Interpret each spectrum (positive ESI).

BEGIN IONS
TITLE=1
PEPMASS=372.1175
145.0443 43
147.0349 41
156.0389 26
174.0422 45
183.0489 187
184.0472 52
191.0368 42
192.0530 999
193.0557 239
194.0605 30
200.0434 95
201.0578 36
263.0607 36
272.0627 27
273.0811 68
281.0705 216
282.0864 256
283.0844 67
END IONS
Losses from the precursor: C6H12O6 to 192.0530. Tentative formulas, best first: C16H20F2N3O3S+ (score 0.29, explains 100%). tR 0.2 min.

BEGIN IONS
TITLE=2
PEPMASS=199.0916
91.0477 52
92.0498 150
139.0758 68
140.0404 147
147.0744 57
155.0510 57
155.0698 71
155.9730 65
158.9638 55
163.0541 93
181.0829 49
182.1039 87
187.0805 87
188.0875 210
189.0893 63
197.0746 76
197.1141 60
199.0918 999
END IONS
Low-mass fragments fit 147.0744 C5H11N2O3+, 92.0498 C6H6N+. tR 2.6 min.

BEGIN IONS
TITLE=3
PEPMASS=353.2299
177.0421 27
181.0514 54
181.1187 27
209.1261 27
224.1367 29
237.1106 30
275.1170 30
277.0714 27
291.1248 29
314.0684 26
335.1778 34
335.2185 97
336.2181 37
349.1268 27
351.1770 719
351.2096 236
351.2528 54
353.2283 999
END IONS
Tentative composition C20H33O5+. This spectrum alone may not be enough to confirm it. tR 2.9 min.

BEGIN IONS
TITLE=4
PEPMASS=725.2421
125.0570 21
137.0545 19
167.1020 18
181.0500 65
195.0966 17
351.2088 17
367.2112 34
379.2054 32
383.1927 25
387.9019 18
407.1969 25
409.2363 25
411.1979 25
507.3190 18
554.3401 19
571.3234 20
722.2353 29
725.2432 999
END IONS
Tentative composition C35H42NaO15+. Estimated probability 0.57. tR 3.0 min.
Peak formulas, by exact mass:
  725.2432 = C35H42NaO15+ precursor
  195.0966 = C9H16NaO3+
  181.0500 = C9H9O4+
  167.1020 = C8H16NaO2+
  125.0570 = C5H10NaO2+

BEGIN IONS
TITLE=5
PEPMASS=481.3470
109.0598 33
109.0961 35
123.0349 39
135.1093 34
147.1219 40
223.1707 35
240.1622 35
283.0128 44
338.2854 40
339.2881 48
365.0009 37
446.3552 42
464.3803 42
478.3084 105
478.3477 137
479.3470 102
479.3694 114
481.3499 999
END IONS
Not annotated. tR 5.5 min.

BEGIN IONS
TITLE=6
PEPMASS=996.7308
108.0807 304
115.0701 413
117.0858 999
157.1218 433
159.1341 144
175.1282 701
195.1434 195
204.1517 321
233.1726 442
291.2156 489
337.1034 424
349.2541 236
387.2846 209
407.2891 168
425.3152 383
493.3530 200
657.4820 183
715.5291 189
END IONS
Low-mass fragments fit 108.0807 C7H10N+. tR 6.3 min.

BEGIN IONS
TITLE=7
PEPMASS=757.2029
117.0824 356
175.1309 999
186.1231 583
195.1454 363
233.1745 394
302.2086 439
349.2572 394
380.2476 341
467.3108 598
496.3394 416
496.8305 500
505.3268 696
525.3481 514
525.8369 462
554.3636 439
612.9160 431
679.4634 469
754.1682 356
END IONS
Unassigned. tR 6.8 min.

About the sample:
Sample origin: Homo sapiens
Instrument: maXis
Clinical group: healthy
Material: skin
Dataset: DrugMetabolism
Tags: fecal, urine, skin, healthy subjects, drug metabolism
